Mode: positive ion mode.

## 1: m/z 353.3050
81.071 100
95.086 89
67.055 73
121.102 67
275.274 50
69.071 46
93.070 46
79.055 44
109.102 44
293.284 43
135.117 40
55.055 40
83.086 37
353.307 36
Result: Probably MG 19:1, C22H42O4, as [M+H-H2O]+. Energy setting: 27.5.
Assigned peaks: m/z 55.055 C4H7+; m/z 67.055 C5H7+; m/z 69.071 C5H9+; m/z 79.055 C6H7+; m/z 81.071 C6H9+; m/z 83.086 C6H11+; m/z 93.070 C7H9+; m/z 95.086 C7H11+; m/z 109.102 C8H13+; m/z 121.102 C9H13+; m/z 135.117 C10H15+; m/z 275.274 C20H35+ (C2H6O3 lost); m/z 293.284 C20H37O+ (C2H4O2 lost); m/z 353.307 C22H41O3+ (precursor)

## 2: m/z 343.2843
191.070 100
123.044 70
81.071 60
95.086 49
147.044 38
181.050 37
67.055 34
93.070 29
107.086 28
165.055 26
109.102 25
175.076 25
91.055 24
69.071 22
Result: Tentative composition C20H39O4+. Energy setting: 27.5.
Assigned peaks: m/z 67.055 C5H7+; m/z 69.071 C5H9+; m/z 81.071 C6H9+; m/z 91.055 C7H7+; m/z 93.070 C7H9+; m/z 95.086 C7H11+; m/z 107.086 C8H11+; m/z 109.102 C8H13+; m/z 123.044 C7H7O2+

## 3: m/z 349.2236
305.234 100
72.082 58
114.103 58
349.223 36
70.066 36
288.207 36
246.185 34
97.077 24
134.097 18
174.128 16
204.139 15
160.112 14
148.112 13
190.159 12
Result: Precursor loses CO2 to 305.234. By mass alone: 174.128 C12H16N+, 160.112 C11H14N+, 148.112 C10H14N+, 134.097 C9H12N+, 114.103 C5H12N3+, 97.077 C5H9N2+. Formula: undetermined. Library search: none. Energy setting: 27.5.

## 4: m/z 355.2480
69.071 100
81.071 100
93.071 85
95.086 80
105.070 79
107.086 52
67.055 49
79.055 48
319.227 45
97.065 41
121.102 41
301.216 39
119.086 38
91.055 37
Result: Tentative composition C20H35O5+. The call may need more than this one scan. Energy setting: 27.5.
Assigned peaks: m/z 67.055 C5H7+; m/z 69.071 C5H9+; m/z 79.055 C6H7+; m/z 81.071 C6H9+; m/z 91.055 C7H7+; m/z 93.071 C7H9+; m/z 95.086 C7H11+; m/z 97.065 C6H9O+; m/z 105.070 C8H9+; m/z 107.086 C8H11+; m/z 119.086 C9H11+; m/z 121.102 C9H13+; m/z 301.216 C20H29O2+ (3 H2O lost); m/z 319.227 C20H31O3+ (2 H2O lost)

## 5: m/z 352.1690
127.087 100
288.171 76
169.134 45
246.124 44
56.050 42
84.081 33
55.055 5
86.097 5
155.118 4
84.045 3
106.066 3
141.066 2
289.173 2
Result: Candidate ion formulas, none certain: C17H26N3O3S+ (score 0.88, explains 74%). Top candidate: [M+H]+ of C17H25N3O3S. Assuming C17H26N3O3S+: assigned ions: 288.171 C16H22N3O2+, 246.124 C13H16N3O2+, 169.134 C9H17N2O+, 155.118 C8H15N2O+, 127.087 C6H11N2O+, 86.097 C5H12N+, 84.081 C5H10N+, 56.050 C3H6N+, 55.055 C4H7+. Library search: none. Energy setting: 27.5.

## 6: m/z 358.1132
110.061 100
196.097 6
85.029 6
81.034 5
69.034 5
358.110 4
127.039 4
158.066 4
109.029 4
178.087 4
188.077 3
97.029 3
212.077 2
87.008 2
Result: [M+H]+ of C15H19NO9; a weak lead is Nc1ccc(OC2OC(COC(=O)CC(=O)O)C(O)C(O)C2O)cc1 or something close to it. Class: Organooxygen compounds. Energy setting: 27.5.
Assigned peaks: m/z 69.034 C4H5O+; m/z 81.034 C5H5O+; m/z 85.029 C4H5O2+; m/z 110.061 C6H8NO+; m/z 127.039 C6H7O3+; m/z 196.097 C10H14NO3+; m/z 358.110 C15H20NO9+ (precursor)
Possible structures for C15H19NO9 [M+H]+ (probability): Nc1ccc(OC2OC(COC(=O)CC(=O)O)C(O)C(O)C2O)cc1: 0.56; not listed: 0.44

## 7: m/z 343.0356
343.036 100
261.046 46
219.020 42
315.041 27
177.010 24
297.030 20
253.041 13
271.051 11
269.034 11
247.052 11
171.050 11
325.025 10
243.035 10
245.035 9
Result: Precursor loses H2O to 325.025, CO to 315.041, CH2O2 to 297.030. Candidate ion formulas, none certain: C11H13N4O5P2+ (score 0.19, explains 76%). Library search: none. Energy setting: 27.5.

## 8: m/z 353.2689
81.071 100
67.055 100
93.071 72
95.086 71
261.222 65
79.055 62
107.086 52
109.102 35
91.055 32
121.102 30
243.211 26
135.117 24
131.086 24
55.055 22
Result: Tentatively the lipid MG 18:3 (C21H36O4, [M+H]+). Energy setting: 27.5.
Assigned peaks: m/z 55.055 C4H7+; m/z 67.055 C5H7+; m/z 79.055 C6H7+; m/z 81.071 C6H9+; m/z 91.055 C7H7+; m/z 93.071 C7H9+; m/z 95.086 C7H11+; m/z 107.086 C8H11+; m/z 109.102 C8H13+; m/z 121.102 C9H13+; m/z 131.086 C10H11+; m/z 135.117 C10H15+; m/z 243.211 C18H27+; m/z 261.222 C18H29O+ (C3H8O3 lost)

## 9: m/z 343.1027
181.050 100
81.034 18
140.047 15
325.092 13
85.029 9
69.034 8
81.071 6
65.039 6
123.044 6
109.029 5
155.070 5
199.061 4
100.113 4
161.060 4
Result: [M+H-H2O]+ of C15H20O10; a weak lead is COc1cc(C(=O)OCC2OC(O)C(O)C(O)C2O)cc(OC)c1O or something close to it. Energy setting: 27.5.
Assigned peaks: m/z 65.039 C5H5+; m/z 69.034 C4H5O+; m/z 81.034 C5H5O+; m/z 81.071 C6H9+; m/z 85.029 C4H5O2+; m/z 109.029 C6H5O2+; m/z 123.044 C7H7O2+; m/z 140.047 C7H8O3+•; m/z 155.070 C8H11O3+; m/z 161.060 C10H9O2+; m/z 181.050 C9H9O4+; m/z 199.061 C9H11O5+; m/z 325.092 C15H17O8+ (H2O lost)
Possible structures for C15H20O10 [M+H-H2O]+ (probability): COc1cc(C(=O)OCC2OC(O)C(O)C(O)C2O)cc(OC)c1O: 0.56; Benzoic acid + 1O, 2MeO, O-Hex, COc1cc(C(=O)OC2OC(CO)C(O)C(O)C2O)cc(OC)c1O: 0.05; not listed: 0.39

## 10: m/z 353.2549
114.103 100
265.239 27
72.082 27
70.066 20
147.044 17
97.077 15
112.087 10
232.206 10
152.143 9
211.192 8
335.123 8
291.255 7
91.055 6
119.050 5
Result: Tentative composition C18H33N4O3+. Energy setting: 27.5.
Assigned peaks: m/z 70.066 C4H8N+; m/z 72.082 C4H10N+; m/z 91.055 C7H7+; m/z 97.077 C5H9N2+; m/z 112.087 C5H10N3+; m/z 114.103 C5H12N3+; m/z 119.050 C8H7O+; m/z 147.044 C9H7O2+; m/z 152.143 C10H18N+; m/z 211.192 C11H23N4+; m/z 232.206 C16H26N+; m/z 265.239 C15H29N4+ (C3H4O3 lost); m/z 291.255 C17H31N4+ (CH2O3 lost)

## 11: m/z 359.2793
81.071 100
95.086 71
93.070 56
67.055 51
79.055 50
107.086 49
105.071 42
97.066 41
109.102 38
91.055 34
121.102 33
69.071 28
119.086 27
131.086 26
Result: Ion C20H39O5+, likely [M+H]+ of C20H38O5; structure open. Class: Prenol lipids. Energy setting: 27.5.
Assigned peaks: m/z 67.055 C5H7+; m/z 69.071 C5H9+; m/z 79.055 C6H7+; m/z 81.071 C6H9+; m/z 91.055 C7H7+; m/z 93.070 C7H9+; m/z 95.086 C7H11+; m/z 97.066 C6H9O+; m/z 105.071 C8H9+; m/z 107.086 C8H11+; m/z 109.102 C8H13+; m/z 119.086 C9H11+; m/z 121.102 C9H13+; m/z 131.086 C10H11+

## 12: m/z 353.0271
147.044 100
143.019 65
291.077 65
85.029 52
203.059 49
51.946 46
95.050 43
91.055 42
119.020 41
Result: Tentative composition C16H10NaO8+. Energy setting: 27.5.

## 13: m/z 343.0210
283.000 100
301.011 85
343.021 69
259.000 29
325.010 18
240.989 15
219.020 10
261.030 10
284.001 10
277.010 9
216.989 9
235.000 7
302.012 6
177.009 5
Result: Reads as metal adduct ion. Energy setting: 27.5.

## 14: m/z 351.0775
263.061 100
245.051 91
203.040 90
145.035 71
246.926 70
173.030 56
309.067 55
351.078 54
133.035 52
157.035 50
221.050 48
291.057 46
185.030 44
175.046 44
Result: Precursor loses C2H2O to 309.067, C2H4O2 to 291.057, C6H8O6 to 175.046. Formula: undetermined. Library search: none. Energy setting: 27.5.

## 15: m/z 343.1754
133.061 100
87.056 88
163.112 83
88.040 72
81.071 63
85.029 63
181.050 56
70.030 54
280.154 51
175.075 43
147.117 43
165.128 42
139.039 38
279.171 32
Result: Tentative composition C17H27O7+. Energy setting: 27.5.
Assigned peaks: m/z 81.071 C6H9+; m/z 85.029 C4H5O2+; m/z 139.039 C7H7O3+; m/z 147.117 C11H15+; m/z 163.112 C11H15O+; m/z 165.128 C11H17O+; m/z 175.075 C11H11O2+; m/z 181.050 C9H9O4+

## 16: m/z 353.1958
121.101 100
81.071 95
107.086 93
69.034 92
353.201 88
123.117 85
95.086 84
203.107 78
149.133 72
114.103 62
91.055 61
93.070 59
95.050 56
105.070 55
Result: By mass alone: 149.133 C11H17+, 123.117 C9H15+, 121.101 C9H13+, 114.103 C5H12N3+, 107.086 C8H11+, 105.070 C8H9+, 95.086 C7H11+, 95.050 C6H7O+, 93.070 C7H9+, 91.055 C7H7+. Often a marker: 91.055 (benzyl or tropylium); isomers are possible. Formula: undetermined. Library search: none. Energy setting: 27.5.

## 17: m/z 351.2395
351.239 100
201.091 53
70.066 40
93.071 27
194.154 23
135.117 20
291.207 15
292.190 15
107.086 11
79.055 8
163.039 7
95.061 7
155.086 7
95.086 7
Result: By mass alone: 155.086 C12H11+, 135.117 C10H15+, 107.086 C8H11+, 95.061 C5H7N2+, 93.071 C7H9+. Formula: undetermined. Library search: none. Energy setting: 27.5.

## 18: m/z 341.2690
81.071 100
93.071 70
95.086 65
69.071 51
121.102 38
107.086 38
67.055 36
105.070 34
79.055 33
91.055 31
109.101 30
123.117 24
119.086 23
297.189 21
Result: Ion C20H37O4+, likely [M+H]+ of C20H36O4; structure open. Energy setting: 27.5.
Assigned peaks: m/z 67.055 C5H7+; m/z 69.071 C5H9+; m/z 79.055 C6H7+; m/z 81.071 C6H9+; m/z 91.055 C7H7+; m/z 93.071 C7H9+; m/z 95.086 C7H11+; m/z 105.070 C8H9+; m/z 107.086 C8H11+; m/z 109.101 C8H13+; m/z 119.086 C9H11+; m/z 121.102 C9H13+; m/z 123.117 C9H15+

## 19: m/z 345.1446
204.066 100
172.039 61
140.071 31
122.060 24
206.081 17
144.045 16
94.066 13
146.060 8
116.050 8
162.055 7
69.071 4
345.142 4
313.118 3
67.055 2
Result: Candidate ion formulas, none certain: C18H21N2O5+ (score 0.81, explains 92%). Top candidate: [M+H]+ of C18H20N2O5. Assuming C18H21N2O5+: fragments: 206.081 C11H12NO3+, 204.066 C11H10NO3+, 172.039 C10H6NO2+, 162.055 C9H8NO2+, 146.060 C9H8NO+, 144.045 C9H6NO+, 140.071 C7H10NO2+, 122.060 C7H8NO+, 116.050 C8H6N+, 94.066 C6H8N+. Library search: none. Energy setting: 27.5.

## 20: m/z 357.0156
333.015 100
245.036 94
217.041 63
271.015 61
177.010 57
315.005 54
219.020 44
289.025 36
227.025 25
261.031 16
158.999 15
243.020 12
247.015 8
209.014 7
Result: Reads as metal adduct ion. Energy setting: 27.5.

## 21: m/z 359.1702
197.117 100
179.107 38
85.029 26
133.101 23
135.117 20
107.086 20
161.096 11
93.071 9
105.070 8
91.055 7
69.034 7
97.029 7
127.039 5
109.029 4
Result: [M+H]+ of C17H26O8; a weak lead is CC1(C)CC(OC2OC(CO)C(O)C(O)C2O)CC2(C)OC(=O)C=C12 or something close to it. Class: Organooxygen compounds. Energy setting: 27.5.
Assigned peaks: m/z 69.034 C4H5O+; m/z 85.029 C4H5O2+; m/z 91.055 C7H7+; m/z 93.071 C7H9+; m/z 97.029 C5H5O2+; m/z 105.070 C8H9+; m/z 107.086 C8H11+; m/z 109.029 C6H5O2+; m/z 127.039 C6H7O3+; m/z 133.101 C10H13+; m/z 135.117 C10H15+; m/z 161.096 C11H13O+; m/z 179.107 C11H15O2+; m/z 197.117 C11H17O3+
Possible structures for C17H26O8 [M+H]+ (probability): CC1(C)CC(OC2OC(CO)C(O)C(O)C2O)CC2(C)OC(=O)C=C12: 0.61; not listed: 0.39

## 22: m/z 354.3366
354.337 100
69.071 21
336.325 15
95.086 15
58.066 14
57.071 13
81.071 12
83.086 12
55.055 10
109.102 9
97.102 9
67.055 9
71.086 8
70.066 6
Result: Ion C22H44NO2+, likely [M+H]+ of C22H43NO2; structure open. Energy setting: 27.5.
Assigned peaks: m/z 55.055 C4H7+; m/z 57.071 C4H9+; m/z 58.066 C3H8N+; m/z 67.055 C5H7+; m/z 69.071 C5H9+; m/z 70.066 C4H8N+; m/z 71.086 C5H11+; m/z 81.071 C6H9+; m/z 83.086 C6H11+; m/z 95.086 C7H11+; m/z 97.102 C7H13+; m/z 109.102 C8H13+; m/z 336.325 C22H42NO+ (H2O lost); m/z 354.337 C22H44NO2+ (precursor)

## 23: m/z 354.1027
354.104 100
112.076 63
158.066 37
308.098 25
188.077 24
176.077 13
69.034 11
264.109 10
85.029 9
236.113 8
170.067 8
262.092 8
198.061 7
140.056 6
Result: Precursor loses CH2O2 to 308.098. By mass alone: 112.076 C6H10NO+, 85.029 C4H5O2+. Formula: undetermined. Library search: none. Energy setting: 27.5.

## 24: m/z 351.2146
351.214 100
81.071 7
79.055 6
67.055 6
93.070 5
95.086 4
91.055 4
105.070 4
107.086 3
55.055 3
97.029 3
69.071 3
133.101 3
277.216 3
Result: Precursor loses C2H2O3 to 277.216. By mass alone: 133.101 C10H13+, 107.086 C8H11+, 105.070 C8H9+, 97.029 C5H5O2+, 93.070 C7H9+, 91.055 C7H7+. Often a marker: 91.055 (benzyl or tropylium); isomers are possible. Formula: undetermined. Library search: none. Energy setting: 27.5.

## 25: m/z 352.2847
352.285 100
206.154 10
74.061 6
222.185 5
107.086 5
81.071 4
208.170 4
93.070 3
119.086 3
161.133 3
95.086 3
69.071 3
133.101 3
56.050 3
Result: Ion C21H38NO3+, likely [M+H]+ of C21H37NO3; structure open. Energy setting: 27.5.
Assigned peaks: m/z 56.050 C3H6N+; m/z 69.071 C5H9+; m/z 74.061 C3H8NO+; m/z 81.071 C6H9+; m/z 93.070 C7H9+; m/z 95.086 C7H11+; m/z 107.086 C8H11+; m/z 119.086 C9H11+; m/z 133.101 C10H13+; m/z 161.133 C12H17+; m/z 206.154 C13H20NO+; m/z 208.170 C13H22NO+; m/z 222.185 C14H24NO+; m/z 352.285 C21H38NO3+ (precursor)

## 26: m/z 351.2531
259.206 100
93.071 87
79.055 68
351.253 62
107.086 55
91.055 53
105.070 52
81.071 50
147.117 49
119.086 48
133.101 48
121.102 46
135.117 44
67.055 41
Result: Ion C21H35O4+, likely [M+H]+ of C21H34O4; structure open. Energy setting: 27.5.
Assigned peaks: m/z 67.055 C5H7+; m/z 79.055 C6H7+; m/z 81.071 C6H9+; m/z 91.055 C7H7+; m/z 93.071 C7H9+; m/z 105.070 C8H9+; m/z 107.086 C8H11+; m/z 119.086 C9H11+; m/z 121.102 C9H13+; m/z 133.101 C10H13+; m/z 135.117 C10H15+; m/z 147.117 C11H15+; m/z 259.206 C18H27O+ (C3H8O3 lost); m/z 351.253 C21H35O4+ (precursor)

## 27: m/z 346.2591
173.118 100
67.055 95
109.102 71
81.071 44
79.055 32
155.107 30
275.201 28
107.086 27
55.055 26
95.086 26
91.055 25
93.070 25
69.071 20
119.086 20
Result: Ion C18H36NO5+, likely [M+NH4]+ of C18H32O5; structure open. Class: Fatty Acyls. Energy setting: 27.5.
Assigned peaks: m/z 55.055 C4H7+; m/z 67.055 C5H7+; m/z 69.071 C5H9+; m/z 79.055 C6H7+; m/z 81.071 C6H9+; m/z 91.055 C7H7+; m/z 93.070 C7H9+; m/z 95.086 C7H11+; m/z 107.086 C8H11+; m/z 109.102 C8H13+; m/z 119.086 C9H11+; m/z 155.107 C9H15O2+; m/z 173.118 C9H17O3+; m/z 275.201 C18H27O2+ (H9NO3 lost)

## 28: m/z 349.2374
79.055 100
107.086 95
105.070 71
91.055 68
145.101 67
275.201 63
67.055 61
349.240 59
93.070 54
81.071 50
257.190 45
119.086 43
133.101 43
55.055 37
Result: By mass alone: 145.101 C11H13+, 133.101 C10H13+, 119.086 C9H11+, 107.086 C8H11+, 105.070 C8H9+, 93.070 C7H9+, 91.055 C7H7+. Often a marker: 91.055 (benzyl or tropylium); isomers are possible. Formula: undetermined. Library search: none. Energy setting: 27.5.

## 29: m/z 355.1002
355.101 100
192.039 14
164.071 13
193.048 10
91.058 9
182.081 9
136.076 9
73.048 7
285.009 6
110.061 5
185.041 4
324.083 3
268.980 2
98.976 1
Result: Precursor loses C6H10O5 to 193.048. By mass alone: 136.076 C8H10NO+, 110.061 C6H8NO+. Often a marker: 136.076 (tyrosine immonium); isomers are possible. Formula: undetermined. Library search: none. Energy setting: 27.5.

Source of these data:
Study organism: Saraca dives
Acquired on: Q Exactive
Data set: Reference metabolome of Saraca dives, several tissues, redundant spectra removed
